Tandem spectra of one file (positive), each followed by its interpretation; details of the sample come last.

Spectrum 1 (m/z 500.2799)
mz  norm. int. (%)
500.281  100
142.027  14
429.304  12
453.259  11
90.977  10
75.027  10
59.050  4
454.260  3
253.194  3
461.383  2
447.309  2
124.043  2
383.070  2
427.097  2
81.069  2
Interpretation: The ion is C27H43NNaO4S+. This ion alone may not settle the call. Retention 4.6 min.

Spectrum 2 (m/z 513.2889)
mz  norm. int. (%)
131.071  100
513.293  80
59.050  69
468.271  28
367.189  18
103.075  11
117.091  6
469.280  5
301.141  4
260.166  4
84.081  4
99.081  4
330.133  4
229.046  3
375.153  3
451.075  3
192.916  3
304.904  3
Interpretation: By mass alone: 131.071 C6H11O3+, 103.075 C5H11O2+, 59.050 C3H7O+. No confident formula. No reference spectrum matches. Retention 4.6 min.

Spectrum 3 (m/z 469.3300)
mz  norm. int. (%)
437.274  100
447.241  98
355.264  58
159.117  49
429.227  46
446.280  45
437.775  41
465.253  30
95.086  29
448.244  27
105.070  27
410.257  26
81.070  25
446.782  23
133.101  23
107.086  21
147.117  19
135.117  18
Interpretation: Losses from the precursor: C3H9N to 410.257. By mass alone: 159.117 C12H15+, 105.070 C8H9+, 95.086 C7H11+. No confident formula. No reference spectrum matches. Retention 4.7 min.

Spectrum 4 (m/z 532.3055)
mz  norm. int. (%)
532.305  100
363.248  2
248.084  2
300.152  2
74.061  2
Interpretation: The ion is C28H47NNaO5S+. This ion alone may not settle the call. Retention 4.7 min.

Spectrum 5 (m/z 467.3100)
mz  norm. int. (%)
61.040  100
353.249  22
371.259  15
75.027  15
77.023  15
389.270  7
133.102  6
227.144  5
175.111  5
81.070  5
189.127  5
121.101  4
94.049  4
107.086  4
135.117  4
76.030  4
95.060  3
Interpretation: By mass alone: 133.102 C10H13+. Ranked ion formulas (unconfirmed): C25H43N2O6+ (score 0.09, explains 74%). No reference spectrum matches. Retention 4.8 min.

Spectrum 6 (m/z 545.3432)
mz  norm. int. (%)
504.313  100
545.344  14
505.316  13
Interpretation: Ion formula probably C30H50NaO7+. A better scan would help confirm this. Much of the strong signal is not assigned to this ion. Retention 4.9 min.

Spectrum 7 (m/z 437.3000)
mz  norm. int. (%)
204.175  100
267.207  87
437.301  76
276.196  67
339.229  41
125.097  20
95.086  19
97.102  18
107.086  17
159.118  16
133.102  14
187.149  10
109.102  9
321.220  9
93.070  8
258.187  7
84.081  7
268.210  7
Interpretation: Ion formula probably C24H41N2O5+. Retention 4.9 min.

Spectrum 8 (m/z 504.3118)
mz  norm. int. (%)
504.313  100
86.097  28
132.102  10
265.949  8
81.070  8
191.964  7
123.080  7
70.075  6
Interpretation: Tentatively CSCCNC(=O)CCC(C)C1CCC2C3C(O)C(O)C4CC(O)CCC4(C)C3CCC12C (C27H47NO4S, [M+Na]+). Likely class: Steroids and steroid derivatives. This ion alone may not settle the call. Retention 4.9 min.

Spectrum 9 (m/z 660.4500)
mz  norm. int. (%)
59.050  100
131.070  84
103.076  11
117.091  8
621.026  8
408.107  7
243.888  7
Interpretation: By mass alone: 131.070 C6H11O3+, 103.076 C5H11O2+, 59.050 C3H7O+. Ranked ion formulas (unconfirmed): C35H66NO8S+ (score 0.74, explains 76%). Top candidate: [M+H]+ of C35H65NO8S. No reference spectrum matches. Retention 5.0 min.

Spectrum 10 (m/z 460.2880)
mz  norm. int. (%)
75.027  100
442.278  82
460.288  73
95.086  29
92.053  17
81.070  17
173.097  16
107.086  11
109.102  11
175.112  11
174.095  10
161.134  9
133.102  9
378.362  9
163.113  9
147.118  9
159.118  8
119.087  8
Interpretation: Losses from the precursor: H2O to 442.278. Ion formula probably C27H42NO3S+. Retention 5.0 min.

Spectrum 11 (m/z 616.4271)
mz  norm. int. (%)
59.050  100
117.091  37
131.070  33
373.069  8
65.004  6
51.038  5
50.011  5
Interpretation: Ion formula probably C29H62NO12+. Retention 5.0 min.

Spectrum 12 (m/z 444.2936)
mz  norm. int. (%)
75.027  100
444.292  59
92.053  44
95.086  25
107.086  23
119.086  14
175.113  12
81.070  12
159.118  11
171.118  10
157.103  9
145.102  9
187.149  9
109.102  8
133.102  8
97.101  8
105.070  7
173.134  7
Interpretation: By mass alone: 119.086 C9H11+, 107.086 C8H11+, 95.086 C7H11+. No confident formula. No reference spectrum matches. Retention 5.1 min.

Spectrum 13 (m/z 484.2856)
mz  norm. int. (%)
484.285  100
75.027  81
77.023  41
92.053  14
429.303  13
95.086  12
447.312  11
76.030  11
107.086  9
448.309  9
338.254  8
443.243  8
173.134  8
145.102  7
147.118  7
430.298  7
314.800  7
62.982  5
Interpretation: Ion formula probably C24H47KNO4S+. This ion alone may not settle the call. Retention 5.1 min.

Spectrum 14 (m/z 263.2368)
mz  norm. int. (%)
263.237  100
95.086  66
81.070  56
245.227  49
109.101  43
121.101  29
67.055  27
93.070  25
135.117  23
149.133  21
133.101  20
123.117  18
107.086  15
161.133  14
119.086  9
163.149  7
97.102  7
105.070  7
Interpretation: Losses from the precursor: H2O to 245.227. The ion is C18H31O+. Likely class: Fatty Acyls. Retention 5.2 min.

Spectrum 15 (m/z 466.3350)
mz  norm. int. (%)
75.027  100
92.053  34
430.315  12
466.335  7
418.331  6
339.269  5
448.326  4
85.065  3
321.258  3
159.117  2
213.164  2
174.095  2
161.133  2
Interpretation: Losses from the precursor: 2 H2O to 430.315. [M+H]+ of C27H47NO3S; a weak lead is CSCCNC(=O)CCC(C)C1CCC2C3CCC4CC(O)CCC4(C)C3CC(O)C12C or something close to it. Likely class: Steroids and steroid derivatives. Retention 5.2 min.
Structure candidates for C27H47NO3S [M+H]+, most likely first: CSCCNC(=O)CCC(C)C1CCC2C3CCC4CC(O)CCC4(C)C3CC(O)C12C 25%; CSCCNC(=O)CCC(C)C1CCC2C3C(O)CC4CC(O)CCC4(C)C3CCC12C 19%; something else 56%

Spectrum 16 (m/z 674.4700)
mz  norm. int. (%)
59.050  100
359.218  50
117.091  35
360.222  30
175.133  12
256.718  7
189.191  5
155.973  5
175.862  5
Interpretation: By mass alone: 117.091 C6H13O2+, 59.050 C3H7O+. No confident formula. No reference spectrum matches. Retention 5.3 min.

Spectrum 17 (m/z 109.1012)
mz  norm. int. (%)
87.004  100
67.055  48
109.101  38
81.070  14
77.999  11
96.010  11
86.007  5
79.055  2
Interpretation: Losses from the precursor: C2H4 to 81.070, C3H6 to 67.055. The ion is C8H13+. A better scan would help confirm this. Much of the strong signal is not assigned to this ion. Retention 5.4 min.

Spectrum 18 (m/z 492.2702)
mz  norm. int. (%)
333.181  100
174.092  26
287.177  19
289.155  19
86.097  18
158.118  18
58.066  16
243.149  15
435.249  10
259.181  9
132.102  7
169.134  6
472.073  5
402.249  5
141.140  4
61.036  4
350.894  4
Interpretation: C25H38N3O7+; most likely C25H37N3O7 as [M+H]+. No structure assigned. Likely class: Carboxylic acids and derivatives. Retention 5.4 min.

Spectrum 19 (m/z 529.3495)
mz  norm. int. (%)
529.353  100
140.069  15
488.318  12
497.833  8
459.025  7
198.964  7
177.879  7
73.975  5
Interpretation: Ion formula probably C30H50NaO6+. A better scan would help confirm this. Retention 5.4 min.

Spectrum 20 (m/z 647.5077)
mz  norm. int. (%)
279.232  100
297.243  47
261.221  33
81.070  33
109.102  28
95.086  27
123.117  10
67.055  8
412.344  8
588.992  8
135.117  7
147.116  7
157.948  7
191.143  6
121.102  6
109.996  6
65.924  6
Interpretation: By mass alone: 109.102 C8H13+, 95.086 C7H11+, 81.070 C6H9+. Ranked ion formulas (unconfirmed): C36H71O9+ (score 0.48, explains 73%). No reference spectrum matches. Retention 5.7 min.

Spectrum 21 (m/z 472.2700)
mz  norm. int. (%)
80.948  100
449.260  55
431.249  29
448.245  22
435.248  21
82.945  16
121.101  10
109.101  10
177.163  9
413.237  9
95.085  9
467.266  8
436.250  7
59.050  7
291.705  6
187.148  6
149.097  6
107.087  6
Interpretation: By mass alone: 121.101 C9H13+, 109.101 C8H13+, 95.085 C7H11+. No confident formula. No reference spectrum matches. Retention 5.8 min.

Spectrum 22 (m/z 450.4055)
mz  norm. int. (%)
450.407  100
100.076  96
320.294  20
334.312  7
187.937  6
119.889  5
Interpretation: C27H52N3O2+; most likely C27H51N3O2 as [M+H]+. No structure assigned. Retention 5.9 min.
Structure candidates for C27H51N3O2 [M+H]+, most likely first: CCCCCC=CCC=CCCCCCCCC(=O)NCCCCNCCCNC(C)=O (in silico) 14%; something else 86%

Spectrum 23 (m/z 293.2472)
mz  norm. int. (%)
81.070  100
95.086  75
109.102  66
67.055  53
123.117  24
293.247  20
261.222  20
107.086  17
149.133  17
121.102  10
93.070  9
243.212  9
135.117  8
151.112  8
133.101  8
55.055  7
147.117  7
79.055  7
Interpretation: Losses from the precursor: CH4O to 261.222. A weak lead: FA 18:3 methyl ester, C19H32O2, [M+H]+. Retention 6.2 min.

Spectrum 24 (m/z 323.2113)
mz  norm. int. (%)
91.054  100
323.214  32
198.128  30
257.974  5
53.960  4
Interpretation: C21H27N2O+; most likely C21H26N2O as [M+H]+. No structure assigned. Retention 6.4 min.
Structure candidates for C21H26N2O [M+H]+, most likely first: CCC(=O)N(c1ccccc1)C1CCN(Cc2ccccc2)CC1 16%; 3-Cyclohexyl-1,1-dibenzylurea, O=C(NC1CCCCC1)N(Cc1ccccc1)Cc1ccccc1 4%; something else 80%

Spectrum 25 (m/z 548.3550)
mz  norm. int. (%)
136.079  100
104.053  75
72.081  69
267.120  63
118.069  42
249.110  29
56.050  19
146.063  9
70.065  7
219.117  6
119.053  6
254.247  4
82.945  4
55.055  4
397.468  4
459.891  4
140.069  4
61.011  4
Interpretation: By mass alone: 72.081 C4H10N+, 70.065 C4H8N+, 56.050 C3H6N+. No confident formula. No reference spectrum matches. Retention 6.8 min.

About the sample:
Organism: Rattus norvegicus
Instrument: Q Exactive
Preparation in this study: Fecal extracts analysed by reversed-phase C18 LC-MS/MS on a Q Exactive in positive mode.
Sample metadata: treatment: prebiotic diet; material: feces
Study: ONR Primary - Rat - fecal
